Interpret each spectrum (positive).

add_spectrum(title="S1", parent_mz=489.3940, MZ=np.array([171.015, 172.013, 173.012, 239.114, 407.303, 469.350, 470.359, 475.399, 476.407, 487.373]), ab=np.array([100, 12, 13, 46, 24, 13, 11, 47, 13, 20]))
Ion formula probably C31H53O4+. Some main peaks are unassigned, so the spectrum may be mixed. RT = 7.7 min

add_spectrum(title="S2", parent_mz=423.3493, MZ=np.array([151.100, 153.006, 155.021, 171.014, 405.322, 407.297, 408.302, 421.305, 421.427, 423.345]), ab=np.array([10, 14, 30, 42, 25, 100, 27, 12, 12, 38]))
Not annotated. RT = 7.8 min

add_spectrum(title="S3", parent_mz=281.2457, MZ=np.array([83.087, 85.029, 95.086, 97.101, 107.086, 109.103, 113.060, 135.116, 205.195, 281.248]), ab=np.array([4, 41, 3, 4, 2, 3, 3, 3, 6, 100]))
C18H33O2+; most likely C18H32O2 as [M+H]+. No structure assigned. RT = 7.5 min.
Fragment ions: 281.248 C18H33O2+ precursor; 205.195 C15H25+; 135.116 C10H15+; 113.060 C6H9O2+; 107.086 C8H11+; 97.101 C7H13+; 95.086 C7H11+; 85.029 C4H5O2+
Candidates for C18H32O2 [M+H]+, with the chance of each: 14% CCCCCCCCCCCCC1CC(=O)C=C(C)O1 (in silico); 4% 5,5-dihexylcyclohexane-1,3-dione, CCCCCCC1(CCCCCC)CC(=O)CC(=O)C1; 82% other

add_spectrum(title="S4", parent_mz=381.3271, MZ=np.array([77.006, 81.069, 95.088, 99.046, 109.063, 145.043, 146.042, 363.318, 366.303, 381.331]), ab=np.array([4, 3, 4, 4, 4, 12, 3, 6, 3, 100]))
Not annotated. RT = 7.5 min

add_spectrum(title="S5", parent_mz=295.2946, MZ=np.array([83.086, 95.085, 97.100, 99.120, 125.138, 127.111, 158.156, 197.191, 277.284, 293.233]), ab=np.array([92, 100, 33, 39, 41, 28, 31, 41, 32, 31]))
Neutral losses: H2O to 277.284. Fragments with one fitting formula: 95.085 C7H11+, 83.086 C6H11+. RT = 7.7 min

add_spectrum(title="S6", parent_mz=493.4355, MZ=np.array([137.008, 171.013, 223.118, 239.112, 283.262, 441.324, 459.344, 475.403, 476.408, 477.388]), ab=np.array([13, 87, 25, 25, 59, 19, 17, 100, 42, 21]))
Ion formula probably C30H57N2O3+. RT = 7.5 min.
Fragment ions: 475.403 C30H53NO3+•; 283.262 C18H35O2+; 223.118 C12H17NO3+•

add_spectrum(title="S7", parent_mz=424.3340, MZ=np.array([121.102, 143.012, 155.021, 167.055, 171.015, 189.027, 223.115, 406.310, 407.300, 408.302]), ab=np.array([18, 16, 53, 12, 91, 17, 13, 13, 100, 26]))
No confident match or formula. RT = 7.6 min

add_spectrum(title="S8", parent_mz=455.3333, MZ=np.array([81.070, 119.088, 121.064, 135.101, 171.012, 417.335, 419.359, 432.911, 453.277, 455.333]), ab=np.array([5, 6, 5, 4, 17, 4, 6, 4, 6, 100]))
Fragments with one fitting formula: 135.101 C6H15O3+, 81.070 C6H9+. RT = 7.5 min

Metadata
Acquired on: maXis
Study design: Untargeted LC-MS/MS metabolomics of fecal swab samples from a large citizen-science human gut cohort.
Run type: blank
Project: AmericanGut3K dataset
Accession: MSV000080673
